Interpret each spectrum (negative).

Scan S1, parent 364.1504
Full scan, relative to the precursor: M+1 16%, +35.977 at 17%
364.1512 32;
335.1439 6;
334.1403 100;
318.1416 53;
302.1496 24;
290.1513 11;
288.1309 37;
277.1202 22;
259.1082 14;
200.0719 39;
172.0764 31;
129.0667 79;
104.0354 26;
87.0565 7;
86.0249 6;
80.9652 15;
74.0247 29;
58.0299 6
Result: Tentative composition C17H22N3O6-. Elutes at 3.5 min. Energy setting: 30.
Assigned peaks: 58.0299 C2H4NO- | 74.0247 C2H4NO2- | 86.0249 C3H4NO2- | 87.0565 C3H7N2O- | 104.0354 C3H6NO3- | 129.0667 C5H9N2O2- | 172.0764 C11H10NO- (loss of C6H12N2O5) | 200.0719 C12H10NO2- (loss of C5H12N2O4) | 259.1082 C14H15N2O3- (loss of C3H7NO3) | 302.1496 C16H20N3O3- (loss of CH2O3) | 334.1403 C16H20N3O5- (loss of CH2O) | 364.1512 precursor

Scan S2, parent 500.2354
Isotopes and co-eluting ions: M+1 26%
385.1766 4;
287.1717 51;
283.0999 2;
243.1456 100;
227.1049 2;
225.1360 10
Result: Likely formula C21H35N5O9 ([M-H]-, ion C21H34N5O9-). This scan alone may not settle the call. Elutes at 3.3 min. Energy setting: 30.
Assigned peaks: 225.1360 C10H17N4O2- | 243.1456 C10H19N4O3- | 287.1717 C12H23N4O4-

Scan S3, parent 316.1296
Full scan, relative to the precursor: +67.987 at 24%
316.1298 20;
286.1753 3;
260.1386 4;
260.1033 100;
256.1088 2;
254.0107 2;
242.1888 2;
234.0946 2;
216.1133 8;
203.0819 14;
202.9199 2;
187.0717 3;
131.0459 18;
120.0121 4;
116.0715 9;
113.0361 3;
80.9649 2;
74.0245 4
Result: Formula candidates: C16H18N3O4- (score 0.87, explains 60%). If right, neutral C16H19N3O4, [M-H]-. If C16H18N3O4-: main product ions: 260.1033 C13H14N3O3-, 216.1133 C12H14N3O-, 203.0819 C11H11N2O2-, 131.0459 C4H7N2O3-, 116.0715 C5H10NO2-. Elutes at 3.3 min. Energy setting: 30.

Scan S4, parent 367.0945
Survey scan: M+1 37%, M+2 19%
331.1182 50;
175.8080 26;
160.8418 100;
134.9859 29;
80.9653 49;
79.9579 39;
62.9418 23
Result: Ion formula C18H20ClO6-; adduct and structure open. Another ion of the same compound would help confirm this. Elutes at 3.5 min. Energy setting: 30.

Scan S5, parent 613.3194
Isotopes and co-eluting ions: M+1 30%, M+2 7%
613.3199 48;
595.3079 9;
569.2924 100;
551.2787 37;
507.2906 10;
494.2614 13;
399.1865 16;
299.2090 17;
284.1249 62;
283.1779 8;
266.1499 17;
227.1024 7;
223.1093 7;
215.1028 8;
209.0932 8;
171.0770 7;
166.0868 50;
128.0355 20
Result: No annotation. Elutes at 3.4 min. Energy setting: 30.

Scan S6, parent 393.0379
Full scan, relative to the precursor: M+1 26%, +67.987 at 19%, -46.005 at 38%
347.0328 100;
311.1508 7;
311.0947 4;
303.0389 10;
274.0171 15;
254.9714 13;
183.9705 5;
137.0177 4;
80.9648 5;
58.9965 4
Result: Mass differences fit CH2O2 to 347.0328. Formula candidates: C16H13N2O8S- (score 0.15, explains 71%). Elutes at 3.3 min. Energy setting: 30.

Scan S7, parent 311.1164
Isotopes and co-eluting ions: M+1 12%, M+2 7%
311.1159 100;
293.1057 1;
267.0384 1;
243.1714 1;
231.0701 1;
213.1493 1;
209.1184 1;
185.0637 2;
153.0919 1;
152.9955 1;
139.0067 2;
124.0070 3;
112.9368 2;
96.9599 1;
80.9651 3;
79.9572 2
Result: Mass differences fit H2O to 293.1057. Elutes at 3.4 min. Energy setting: 30.

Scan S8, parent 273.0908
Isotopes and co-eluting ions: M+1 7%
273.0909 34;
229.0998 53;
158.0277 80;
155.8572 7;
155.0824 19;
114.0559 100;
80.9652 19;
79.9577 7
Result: Tentative composition C11H17N2O4S-. Elutes at 3.5 min. Energy setting: 30.
Assigned peaks: 80.9652 HO3S- (loss of C11H16N2O) | 114.0559 C5H8NO2- (loss of C6H9NO2S) | 155.0824 C7H11N2O2- (loss of C4H6O2S) | 158.0277 C6H8NO2S- (loss of C5H9NO2) | 273.0909 precursor

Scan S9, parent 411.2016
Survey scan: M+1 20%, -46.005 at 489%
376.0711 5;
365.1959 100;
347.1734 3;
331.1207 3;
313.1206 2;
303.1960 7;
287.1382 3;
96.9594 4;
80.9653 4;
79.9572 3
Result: Tentative composition C21H31O8-. Elutes at 3.6 min. Energy setting: 30.
Assigned peaks: 303.1960 C19H27O3- (loss of C2H4O5) | 365.1959 C20H29O6- (loss of CH2O2)

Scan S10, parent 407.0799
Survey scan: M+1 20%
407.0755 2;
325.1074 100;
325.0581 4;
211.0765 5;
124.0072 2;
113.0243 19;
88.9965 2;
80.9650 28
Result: Formula candidates: C19H19O8S- (score 0.52, explains 75%). If right, neutral C19H20O8S, [M-H]-. If C19H19O8S-: assigned ions: 325.1074 C19H17O5-, 211.0765 C14H11O2-, 113.0243 C5H5O3-, 80.9650 HO3S-. Elutes at 3.4 min. Energy setting: 30.

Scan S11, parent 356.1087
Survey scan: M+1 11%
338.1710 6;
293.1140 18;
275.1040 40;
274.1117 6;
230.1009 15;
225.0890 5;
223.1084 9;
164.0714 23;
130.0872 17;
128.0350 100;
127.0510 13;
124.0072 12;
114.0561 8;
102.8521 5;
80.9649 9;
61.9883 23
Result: Formula candidates: C14H18N3O8- (score 0.38, explains 59%). Elutes at 3.3 min. Energy setting: 30.

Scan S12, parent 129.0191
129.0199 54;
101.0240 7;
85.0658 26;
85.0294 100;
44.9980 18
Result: Likely formula C5H6O4 ([M-H]-, ion C5H5O4-). The spectrum may be mixed. Elutes at 3.4 min. Energy setting: 30.
Assigned peaks: 44.9980 CHO2- (loss of C4H4O2) | 85.0294 C4H5O2- (loss of CO2) | 101.0240 C4H5O3- (loss of CO) | 129.0199 precursor

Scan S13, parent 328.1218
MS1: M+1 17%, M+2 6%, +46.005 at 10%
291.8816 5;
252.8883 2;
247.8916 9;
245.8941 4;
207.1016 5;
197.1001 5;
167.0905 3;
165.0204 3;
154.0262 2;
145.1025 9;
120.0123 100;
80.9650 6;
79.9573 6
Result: Formula candidates: C15H22NO5S- (score 0.71, explains 48%). If right, neutral C15H23NO5S, [M-H]-. If C15H22NO5S-: fragments: 207.1016 C12H15O3-, 197.1001 C11H17OS-, 145.1025 C11H13-, 120.0123 C3H6NO2S-, 80.9650 HO3S-. Elutes at 3.6 min. Energy setting: 30.

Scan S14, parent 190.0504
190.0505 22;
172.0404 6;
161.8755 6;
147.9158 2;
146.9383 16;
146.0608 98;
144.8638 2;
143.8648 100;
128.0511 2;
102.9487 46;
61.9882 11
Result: Ion formula C10H8NO3-; adduct and structure open. Some main peaks are unassigned, so the spectrum may be mixed. The spectrum may be mixed. Elutes at 3.6 min. Energy setting: 30.

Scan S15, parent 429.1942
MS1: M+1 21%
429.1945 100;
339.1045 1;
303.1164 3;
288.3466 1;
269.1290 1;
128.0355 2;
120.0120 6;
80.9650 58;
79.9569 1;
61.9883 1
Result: Tentative composition C21H33O7S-. Elutes at 3.5 min. Energy setting: 30.
Assigned peaks: 80.9650 HO3S- | 429.1945 precursor

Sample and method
Species: Mus musculus
Mass spectrometer: Thermo Orbitrap Exploris 120
Study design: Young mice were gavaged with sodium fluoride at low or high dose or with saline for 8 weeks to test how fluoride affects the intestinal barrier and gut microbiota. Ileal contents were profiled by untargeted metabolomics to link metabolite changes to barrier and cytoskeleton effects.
Sample: treatment: sodium fluoride (gavage); strain: C57BL/6J; dose: 12 mg/kg; time: 8 weeks; material: ileal contents; extract: 80% methanol-water
Study: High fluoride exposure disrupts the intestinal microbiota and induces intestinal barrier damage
